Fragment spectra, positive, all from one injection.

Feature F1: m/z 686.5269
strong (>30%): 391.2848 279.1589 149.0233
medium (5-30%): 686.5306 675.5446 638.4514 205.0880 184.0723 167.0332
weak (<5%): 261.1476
Candidate ion formulas, none certain: C42H73NO4P+ (score 0.09, explains 82%). Retention time: 311 s.

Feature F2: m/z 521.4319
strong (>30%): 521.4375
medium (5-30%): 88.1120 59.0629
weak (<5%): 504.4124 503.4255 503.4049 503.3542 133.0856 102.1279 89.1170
Low-mass fragments fit 102.1279 C6H16N+, 88.1120 C5H14N+. Retention time: 301 s.

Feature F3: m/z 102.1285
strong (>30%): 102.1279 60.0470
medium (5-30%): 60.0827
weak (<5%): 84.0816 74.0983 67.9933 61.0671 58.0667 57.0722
Best ion formula, uncertain: C6H16N+. Retention time: 449 s.

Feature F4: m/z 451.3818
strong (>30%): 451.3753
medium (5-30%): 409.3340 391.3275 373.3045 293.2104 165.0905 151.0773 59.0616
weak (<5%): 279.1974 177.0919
Losses from the precursor: C3H6 to 409.3340. Retention time: 333 s.

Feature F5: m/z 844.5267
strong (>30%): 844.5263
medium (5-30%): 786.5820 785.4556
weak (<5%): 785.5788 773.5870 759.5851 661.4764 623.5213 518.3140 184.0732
Probably PC 38:6, C46H80NO8P, as [M+K]+. This ion alone may not settle the call. Confidence 0.75. Retention time: 370 s.
Assigned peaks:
844.5263 = C46H80KNO8P+ (precursor)
785.4556 = C43H71KO8P+ (C3H9N lost)

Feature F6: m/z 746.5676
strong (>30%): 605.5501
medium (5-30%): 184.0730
Composition C41H81NO8P+; not identified further. Likely class: Glycerophospholipids. Confidence 1.00. Retention time: 447 s.
Assigned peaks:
605.5501 = C39H73O4+
184.0730 = C5H15NO4P+

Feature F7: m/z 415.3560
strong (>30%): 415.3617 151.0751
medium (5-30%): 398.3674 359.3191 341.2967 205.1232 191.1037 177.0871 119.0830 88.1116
Best ion formula, uncertain: C28H47O2+. Retention time: 303 s.

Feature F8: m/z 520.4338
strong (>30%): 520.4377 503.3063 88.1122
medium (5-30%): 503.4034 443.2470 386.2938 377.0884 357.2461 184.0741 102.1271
Low-mass fragments fit 102.1271 C6H16N+, 88.1122 C5H14N+. Retention time: 305 s.

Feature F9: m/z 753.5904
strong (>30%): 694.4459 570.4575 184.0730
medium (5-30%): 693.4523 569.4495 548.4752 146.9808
Best ion formula, uncertain: C43H82N2O6P+. Retention time: 339 s.

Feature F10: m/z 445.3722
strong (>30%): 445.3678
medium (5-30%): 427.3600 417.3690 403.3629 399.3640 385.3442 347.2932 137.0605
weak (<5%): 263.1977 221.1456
Losses from the precursor: H2O to 427.3600, C2H2O to 403.3629. Low-mass fragments fit 137.0605 C8H9O2+. Retention time: 383 s.

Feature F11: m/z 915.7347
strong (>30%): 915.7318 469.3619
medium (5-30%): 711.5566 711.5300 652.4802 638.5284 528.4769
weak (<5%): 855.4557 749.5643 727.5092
Best ion formula, uncertain: C58H100NaO6+. Confidence 0.72. Retention time: 329 s.
Assigned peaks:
915.7318 = C58H100NaO6+ (precursor)
469.3619 = C29H50NaO3+

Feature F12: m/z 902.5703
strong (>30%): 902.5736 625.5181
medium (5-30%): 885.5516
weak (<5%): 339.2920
C47H85NO13P+; most likely C47H81O13P as [M+NH4]+. No structure assigned. Likely class: Glycerophospholipids. Confidence 0.82. Retention time: 322 s.
Assigned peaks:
902.5736 = C47H85NO13P+ (precursor)
885.5516 = C47H82O13P+ (NH3 lost)

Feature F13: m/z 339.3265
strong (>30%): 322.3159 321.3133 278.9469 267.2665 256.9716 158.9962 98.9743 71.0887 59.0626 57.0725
Unknown. Retention time: 295 s.

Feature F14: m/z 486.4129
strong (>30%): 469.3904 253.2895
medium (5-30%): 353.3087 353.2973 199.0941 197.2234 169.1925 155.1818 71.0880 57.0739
Candidate ion formulas, none certain: C28H56NO5+ (score 0.64, explains 40%). If right, neutral C28H52O5, [M+NH4]+. Under C28H56NO5+: main product ions: 469.3904 C28H53O5+, 253.2895 C18H37+. Retention time: 348 s.

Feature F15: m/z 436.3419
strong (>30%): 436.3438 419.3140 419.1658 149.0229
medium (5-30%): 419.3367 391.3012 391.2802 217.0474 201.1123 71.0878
Best ion formula, uncertain: C26H46NO4+. This spectrum alone may not be enough to confirm it. Confidence 0.68. Retention time: 304 s.
Assigned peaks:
436.3438 = C26H46NO4+ (precursor)
419.3367 = C26H45NO3+•
419.3140 = C26H43O4+ (NH3 lost)
201.1123 = C10H17O4+
149.0229 = C8H5O3+

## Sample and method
Sample origin: Homo sapiens
Study design: Plasma from bariatric weight loss clinic patients with different glycemic status (normoglycemic, pre-diabetic, diabetic) and with or without neuropathy was profiled by untargeted metabolomics. The design allows comparing glycemic groups and neuropathy status.
This injection: method: reversed-phase LC-MS positive mode QTOF; neuropathy: present; clinical group: diabetic; material: plasma
Title: Metabolomics Workbench ST000743 - GNPS - Metabolomics of bariatric weight loss
